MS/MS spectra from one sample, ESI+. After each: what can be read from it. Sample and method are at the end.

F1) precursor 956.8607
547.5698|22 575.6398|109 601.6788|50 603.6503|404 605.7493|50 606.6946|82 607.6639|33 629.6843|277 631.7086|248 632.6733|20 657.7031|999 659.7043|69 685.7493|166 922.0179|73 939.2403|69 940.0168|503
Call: Tentative composition C61H114NO6+. A better scan would help confirm this. It comes off at 28.7 min.

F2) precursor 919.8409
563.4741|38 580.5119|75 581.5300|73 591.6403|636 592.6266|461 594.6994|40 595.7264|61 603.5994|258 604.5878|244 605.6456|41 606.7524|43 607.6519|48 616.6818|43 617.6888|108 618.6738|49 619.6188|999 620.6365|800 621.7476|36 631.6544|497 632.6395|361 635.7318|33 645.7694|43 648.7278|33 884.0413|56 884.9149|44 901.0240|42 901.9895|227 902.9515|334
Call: Tentative composition C57H111N2O6+. Another ion of the same compound would help confirm this. It comes off at 28.8 min.

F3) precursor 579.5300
93.0696|18 95.0853|569[C7H11+] 96.0887|41 97.1010|236[C7H13+] 98.1043|19 107.0856|15 109.1011|416[C8H13+] 110.1045|32 111.1168|110[C8H15+] 121.1012|35[C9H13+] 123.1169|238[C9H15+] 124.1203|17 125.1325|32[C9H17+] 135.1170|34[C10H15+] 136.1204|16 137.1326|120[C10H17+] 149.1327|18 151.1481|50[C11H19+] 165.1638|36[C12H21+] 179.1795|17 221.2267|29[C16H29+] 239.2370|142[C16H31O+] 240.2408|17 249.2584|28[C18H33+] 265.2532|22 266.2559|20 267.2684|82[C18H35O+] 579.5339|999[precursor]
Call: Tentative composition C37H71O4+. It comes off at 28.8 min.

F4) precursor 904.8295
549.5612|22 577.5897|490[C39H77O2+] 579.6071|26 580.6089|51 581.5802|36 603.6863|326 605.5737|999 631.6360|380 633.6238|25 887.8665|191
Call: The ion is C57H110NO6+. Likely class: Glycerolipids. A better scan would help confirm this. It comes off at 28.7 min.

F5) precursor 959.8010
95.0854|16[C7H11+] 265.2529|12[C18H33O+] 339.2898|11[C21H39O3+] 383.2927|13[C24H40NaO2+] 577.5197|54[C37H69O4+] 578.5234|13 599.5018|53 600.5068|13 603.5353|19[C39H71O4+] 605.5519|21[C39H73O4+] 625.5175|27 627.5339|32 631.5665|18[C41H75O4+] 649.5184|23 651.5327|12 653.5496|40 654.5535|13 655.5669|54[C43H75O4+] 656.5707|20 675.5335|44[C43H72NaO4+] 676.5357|14 677.5485|108 678.5529|34 681.5830|29[C45H77O4+] 682.5861|10 703.5645|61[C45H76NaO4+] 704.5686|24 959.8054|999[precursor]
Call: Tentative composition C61H108NaO6+. It comes off at 28.6 min.

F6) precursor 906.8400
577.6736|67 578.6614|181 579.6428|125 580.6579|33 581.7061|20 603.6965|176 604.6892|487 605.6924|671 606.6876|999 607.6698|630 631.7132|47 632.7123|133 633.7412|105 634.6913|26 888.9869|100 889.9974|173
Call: Tentative composition C57H110NO6+. The selected precursor is its M+2 isotope peak. It comes off at 28.8 min.

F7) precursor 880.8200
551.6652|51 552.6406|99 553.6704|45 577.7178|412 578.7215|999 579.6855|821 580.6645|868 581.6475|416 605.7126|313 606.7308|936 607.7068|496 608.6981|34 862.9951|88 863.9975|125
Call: Tentative composition C55H108NO6+. The selected precursor is its M+2 isotope peak. It comes off at 28.8 min.

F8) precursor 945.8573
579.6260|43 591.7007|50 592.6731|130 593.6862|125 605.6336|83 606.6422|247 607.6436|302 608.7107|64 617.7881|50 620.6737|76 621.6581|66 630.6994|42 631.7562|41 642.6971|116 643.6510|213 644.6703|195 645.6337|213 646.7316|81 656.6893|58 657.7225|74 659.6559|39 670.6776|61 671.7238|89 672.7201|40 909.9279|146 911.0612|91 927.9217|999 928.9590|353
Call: Tentative composition C59H113N2O6+. Another ion of the same compound would help confirm this. It comes off at 28.7 min.

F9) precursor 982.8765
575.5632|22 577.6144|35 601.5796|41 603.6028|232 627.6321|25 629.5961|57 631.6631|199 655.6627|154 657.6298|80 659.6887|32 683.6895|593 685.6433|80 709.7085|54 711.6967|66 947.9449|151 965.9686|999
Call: Tentative composition C63H116NO6+. A better scan would help confirm this. It comes off at 28.9 min.

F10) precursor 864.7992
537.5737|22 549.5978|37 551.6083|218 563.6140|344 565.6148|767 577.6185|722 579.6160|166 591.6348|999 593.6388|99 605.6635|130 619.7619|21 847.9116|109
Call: The ion is C54H106NO6+. A better scan would help confirm this. It comes off at 28.5 min.

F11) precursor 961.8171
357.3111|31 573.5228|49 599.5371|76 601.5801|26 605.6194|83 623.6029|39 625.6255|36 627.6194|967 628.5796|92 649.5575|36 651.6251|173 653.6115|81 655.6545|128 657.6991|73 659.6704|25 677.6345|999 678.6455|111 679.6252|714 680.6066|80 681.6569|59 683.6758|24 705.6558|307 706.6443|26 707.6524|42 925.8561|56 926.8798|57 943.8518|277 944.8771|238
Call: The ion is C61H110NaO6+. A better scan would help confirm this. It comes off at 29.0 min.

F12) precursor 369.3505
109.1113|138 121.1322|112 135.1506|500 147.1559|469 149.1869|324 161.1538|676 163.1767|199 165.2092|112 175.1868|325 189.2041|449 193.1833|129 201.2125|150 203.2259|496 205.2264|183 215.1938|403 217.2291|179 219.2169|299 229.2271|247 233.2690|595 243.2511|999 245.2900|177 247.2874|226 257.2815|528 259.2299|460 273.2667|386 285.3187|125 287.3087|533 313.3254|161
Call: The ion is C27H45+. A better scan would help confirm this. Some main peaks are unassigned, so the spectrum may be mixed. It comes off at 28.9 min.

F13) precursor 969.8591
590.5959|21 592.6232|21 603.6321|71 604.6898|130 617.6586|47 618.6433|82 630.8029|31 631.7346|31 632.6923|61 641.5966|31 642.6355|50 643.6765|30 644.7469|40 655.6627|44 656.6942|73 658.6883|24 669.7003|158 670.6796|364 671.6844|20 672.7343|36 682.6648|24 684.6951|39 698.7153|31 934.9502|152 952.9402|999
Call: Tentative composition C61H113N2O6+. Another ion of the same compound would help confirm this. Some main peaks are unassigned, so the spectrum may be mixed. It comes off at 28.6 min.

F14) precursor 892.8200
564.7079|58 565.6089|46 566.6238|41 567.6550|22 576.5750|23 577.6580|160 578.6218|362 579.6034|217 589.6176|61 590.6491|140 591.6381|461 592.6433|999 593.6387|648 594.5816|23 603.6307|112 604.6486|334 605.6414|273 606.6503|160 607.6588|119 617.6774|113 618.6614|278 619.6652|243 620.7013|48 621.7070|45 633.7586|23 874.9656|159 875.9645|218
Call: The ion is C56H108NO6+. The selected precursor is its M+2 isotope peak. It comes off at 28.5 min.

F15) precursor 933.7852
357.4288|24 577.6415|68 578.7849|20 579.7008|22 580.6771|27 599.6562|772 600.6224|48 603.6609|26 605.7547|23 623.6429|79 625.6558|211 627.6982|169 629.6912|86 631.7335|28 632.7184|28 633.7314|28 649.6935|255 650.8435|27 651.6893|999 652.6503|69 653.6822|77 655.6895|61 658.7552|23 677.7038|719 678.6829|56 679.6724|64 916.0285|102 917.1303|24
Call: Tentative composition C59H106NaO6+. A better scan would help confirm this. It comes off at 28.5 min.

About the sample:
Sample origin: Homo sapiens
Mass spectrometer: LTQ Orbitrap Velos
Study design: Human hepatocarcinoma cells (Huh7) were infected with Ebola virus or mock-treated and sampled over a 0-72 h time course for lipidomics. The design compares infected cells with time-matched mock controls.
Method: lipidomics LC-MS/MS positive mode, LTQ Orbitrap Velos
Time: 72 h
Material: hepatocarcinoma cell line cells
Treatment: Ebola virus infection
Extract: chloroform/methanol lipid phase (MPLEx)
Title: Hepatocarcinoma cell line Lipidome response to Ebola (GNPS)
